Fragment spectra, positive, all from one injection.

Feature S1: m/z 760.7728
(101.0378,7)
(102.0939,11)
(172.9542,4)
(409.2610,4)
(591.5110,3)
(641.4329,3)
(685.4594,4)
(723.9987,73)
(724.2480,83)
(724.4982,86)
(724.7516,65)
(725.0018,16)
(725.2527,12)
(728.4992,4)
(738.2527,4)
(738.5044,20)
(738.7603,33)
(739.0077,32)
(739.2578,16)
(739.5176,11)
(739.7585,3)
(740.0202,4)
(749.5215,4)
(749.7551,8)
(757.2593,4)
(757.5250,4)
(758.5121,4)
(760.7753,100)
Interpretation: Losses from the precursor: 2 H2O to 724.7516. By mass alone: 101.0378 C8H5+. No confident formula. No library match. RT = 9.0 min

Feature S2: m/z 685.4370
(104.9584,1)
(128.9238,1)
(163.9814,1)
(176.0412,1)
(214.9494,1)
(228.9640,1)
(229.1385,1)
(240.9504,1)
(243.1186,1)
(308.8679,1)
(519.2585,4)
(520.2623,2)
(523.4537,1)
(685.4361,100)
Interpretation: Tentative composition C42H63NaO4P+. Another ion of the same compound would help confirm this. RT = 6.9 min

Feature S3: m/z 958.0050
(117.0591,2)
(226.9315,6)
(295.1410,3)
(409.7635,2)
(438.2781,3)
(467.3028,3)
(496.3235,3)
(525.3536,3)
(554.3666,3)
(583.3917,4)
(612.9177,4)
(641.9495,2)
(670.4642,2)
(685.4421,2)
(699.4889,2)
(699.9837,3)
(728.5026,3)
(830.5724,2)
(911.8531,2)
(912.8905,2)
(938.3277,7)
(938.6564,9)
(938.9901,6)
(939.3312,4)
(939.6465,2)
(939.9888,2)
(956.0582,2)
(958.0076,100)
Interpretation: Losses from the precursor: H2O to 939.9888. No confident formula. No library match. RT = 8.2 min

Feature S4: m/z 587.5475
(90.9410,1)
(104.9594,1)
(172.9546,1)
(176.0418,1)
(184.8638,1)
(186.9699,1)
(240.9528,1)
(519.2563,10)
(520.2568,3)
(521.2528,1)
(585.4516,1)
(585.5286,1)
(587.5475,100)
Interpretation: Reads as inorganic or metal-containing ion. A better scan would help confirm this. Estimated probability 0.78. RT = 7.1 min

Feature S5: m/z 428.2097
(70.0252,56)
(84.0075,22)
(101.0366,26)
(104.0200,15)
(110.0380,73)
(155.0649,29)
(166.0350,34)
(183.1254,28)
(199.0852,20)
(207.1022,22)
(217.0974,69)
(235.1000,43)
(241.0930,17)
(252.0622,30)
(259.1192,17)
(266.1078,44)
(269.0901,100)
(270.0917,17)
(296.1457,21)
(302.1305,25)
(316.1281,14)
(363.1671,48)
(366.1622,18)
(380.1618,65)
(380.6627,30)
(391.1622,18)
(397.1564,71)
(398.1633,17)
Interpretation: Reads as calcium adduct ion (CaC17H39NO6Cl+). Estimated probability 0.59. RT = 9.4 min

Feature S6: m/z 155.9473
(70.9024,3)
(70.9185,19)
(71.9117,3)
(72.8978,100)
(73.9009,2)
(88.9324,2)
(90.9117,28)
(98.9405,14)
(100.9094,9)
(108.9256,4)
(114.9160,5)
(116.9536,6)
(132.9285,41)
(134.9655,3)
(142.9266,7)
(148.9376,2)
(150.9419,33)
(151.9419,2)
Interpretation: Reads as inorganic or metal-containing ion. Estimated probability 0.80. RT = 9.5 min

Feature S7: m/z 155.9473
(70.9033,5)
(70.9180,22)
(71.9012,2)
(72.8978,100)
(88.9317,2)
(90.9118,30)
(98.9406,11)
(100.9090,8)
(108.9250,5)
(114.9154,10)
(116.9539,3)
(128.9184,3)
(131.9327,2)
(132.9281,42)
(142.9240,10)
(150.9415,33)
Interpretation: Reads as inorganic or metal-containing ion. Estimated probability 0.80. RT = 9.5 min

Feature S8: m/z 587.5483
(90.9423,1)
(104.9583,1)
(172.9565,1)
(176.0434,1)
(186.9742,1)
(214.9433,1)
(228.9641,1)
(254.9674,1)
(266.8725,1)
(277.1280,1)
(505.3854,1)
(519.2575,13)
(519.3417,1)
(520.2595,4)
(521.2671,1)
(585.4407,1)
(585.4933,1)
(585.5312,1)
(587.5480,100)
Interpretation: Reads as inorganic or metal-containing ion. A better scan would help confirm this. Estimated probability 0.78. RT = 7.1 min

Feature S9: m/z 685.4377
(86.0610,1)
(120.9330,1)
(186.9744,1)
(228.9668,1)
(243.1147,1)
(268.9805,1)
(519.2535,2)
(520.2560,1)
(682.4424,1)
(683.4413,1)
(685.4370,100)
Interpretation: Tentative composition C42H63NaO4P+. Another ion of the same compound would help confirm this. RT = 6.9 min

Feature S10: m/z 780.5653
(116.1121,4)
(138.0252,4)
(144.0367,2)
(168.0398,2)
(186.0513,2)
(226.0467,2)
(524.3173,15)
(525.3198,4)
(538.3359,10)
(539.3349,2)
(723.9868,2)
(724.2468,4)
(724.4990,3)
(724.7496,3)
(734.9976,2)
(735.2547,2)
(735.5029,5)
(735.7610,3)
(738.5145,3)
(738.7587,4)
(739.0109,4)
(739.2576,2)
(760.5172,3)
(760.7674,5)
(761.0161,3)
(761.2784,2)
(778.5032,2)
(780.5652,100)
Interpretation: Losses from the precursor: C3H6 to 738.5145, C2H7N to 735.5029, C4H8 to 724.4990. By mass alone: 168.0398 C6H6N3O3+. No confident formula. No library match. RT = 7.9 min

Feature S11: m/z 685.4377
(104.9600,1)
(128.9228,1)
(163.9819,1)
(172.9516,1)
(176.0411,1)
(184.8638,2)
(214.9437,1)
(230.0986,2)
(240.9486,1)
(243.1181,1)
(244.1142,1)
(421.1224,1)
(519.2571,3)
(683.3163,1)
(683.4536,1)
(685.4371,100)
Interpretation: Tentative composition C42H63NaO4P+. Another ion of the same compound would help confirm this. RT = 6.9 min

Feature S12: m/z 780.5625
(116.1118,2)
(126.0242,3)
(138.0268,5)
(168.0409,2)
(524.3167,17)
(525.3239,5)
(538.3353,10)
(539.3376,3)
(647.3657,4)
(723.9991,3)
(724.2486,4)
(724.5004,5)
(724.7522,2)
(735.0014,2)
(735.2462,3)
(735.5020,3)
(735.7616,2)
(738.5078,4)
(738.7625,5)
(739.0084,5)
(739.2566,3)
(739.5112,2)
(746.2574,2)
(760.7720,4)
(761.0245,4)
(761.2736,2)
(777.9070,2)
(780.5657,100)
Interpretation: Losses from the precursor: C2H7N to 735.5020, C4H8 to 724.5004. No confident formula. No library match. RT = 7.8 min

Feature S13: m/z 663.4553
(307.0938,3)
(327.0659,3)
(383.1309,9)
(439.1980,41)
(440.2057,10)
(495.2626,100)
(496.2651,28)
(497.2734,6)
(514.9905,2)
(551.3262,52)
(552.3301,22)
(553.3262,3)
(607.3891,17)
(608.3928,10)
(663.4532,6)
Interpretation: Tentative composition C42H64O4P+. The call may need more than this one scan. RT = 8.4 min

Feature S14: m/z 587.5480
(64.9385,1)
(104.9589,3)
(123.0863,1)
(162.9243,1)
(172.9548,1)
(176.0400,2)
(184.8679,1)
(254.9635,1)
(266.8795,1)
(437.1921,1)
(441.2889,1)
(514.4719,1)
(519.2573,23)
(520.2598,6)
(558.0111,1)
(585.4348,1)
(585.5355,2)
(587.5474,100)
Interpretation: Reads as inorganic or metal-containing ion. A better scan would help confirm this. Estimated probability 0.78. RT = 7.0 min

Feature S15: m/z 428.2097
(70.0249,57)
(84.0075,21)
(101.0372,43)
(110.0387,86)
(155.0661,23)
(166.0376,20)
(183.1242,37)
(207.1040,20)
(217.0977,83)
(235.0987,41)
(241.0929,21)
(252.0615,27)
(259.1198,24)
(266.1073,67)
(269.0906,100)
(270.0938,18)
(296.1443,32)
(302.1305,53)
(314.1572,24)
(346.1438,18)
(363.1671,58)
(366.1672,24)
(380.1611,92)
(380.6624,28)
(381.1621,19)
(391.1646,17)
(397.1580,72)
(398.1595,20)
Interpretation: Reads as calcium adduct ion (CaC17H39NO6Cl+). Estimated probability 0.59. RT = 9.4 min

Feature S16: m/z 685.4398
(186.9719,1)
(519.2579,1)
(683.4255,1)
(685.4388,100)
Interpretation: Tentative composition C42H63NaO4P+. Another ion of the same compound would help confirm this. RT = 8.1 min

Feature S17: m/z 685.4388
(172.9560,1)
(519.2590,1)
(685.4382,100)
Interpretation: Tentative composition C42H63NaO4P+. Another ion of the same compound would help confirm this. RT = 8.1 min

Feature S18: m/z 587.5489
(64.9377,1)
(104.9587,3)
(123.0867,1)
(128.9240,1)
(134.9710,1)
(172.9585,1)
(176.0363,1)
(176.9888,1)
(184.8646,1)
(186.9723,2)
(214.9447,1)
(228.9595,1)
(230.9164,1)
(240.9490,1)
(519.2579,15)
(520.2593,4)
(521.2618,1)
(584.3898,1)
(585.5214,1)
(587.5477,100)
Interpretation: Reads as inorganic or metal-containing ion. A better scan would help confirm this. Estimated probability 0.76. RT = 7.1 min

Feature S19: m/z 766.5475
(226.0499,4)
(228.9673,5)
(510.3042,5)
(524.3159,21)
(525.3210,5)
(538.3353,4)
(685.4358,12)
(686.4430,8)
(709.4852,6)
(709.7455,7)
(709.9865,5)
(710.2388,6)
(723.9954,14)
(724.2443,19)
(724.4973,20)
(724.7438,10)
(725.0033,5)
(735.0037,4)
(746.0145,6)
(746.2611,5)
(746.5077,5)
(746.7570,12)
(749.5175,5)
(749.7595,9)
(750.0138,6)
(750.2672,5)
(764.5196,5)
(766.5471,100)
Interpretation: Losses from the precursor: NH3 to 749.5175, C3H6 to 724.4973. No confident formula. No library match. RT = 7.7 min

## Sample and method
Source: Paenibacillus
Acquired on: impact HD
Preparation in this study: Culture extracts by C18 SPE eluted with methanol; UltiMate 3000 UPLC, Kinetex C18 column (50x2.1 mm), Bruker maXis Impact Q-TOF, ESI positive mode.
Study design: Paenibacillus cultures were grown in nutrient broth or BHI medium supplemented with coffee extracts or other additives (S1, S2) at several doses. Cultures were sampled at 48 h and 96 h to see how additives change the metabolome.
Sample: material: bacterial culture extract; medium: BHI; treatment: no additive; time: 48 h
Data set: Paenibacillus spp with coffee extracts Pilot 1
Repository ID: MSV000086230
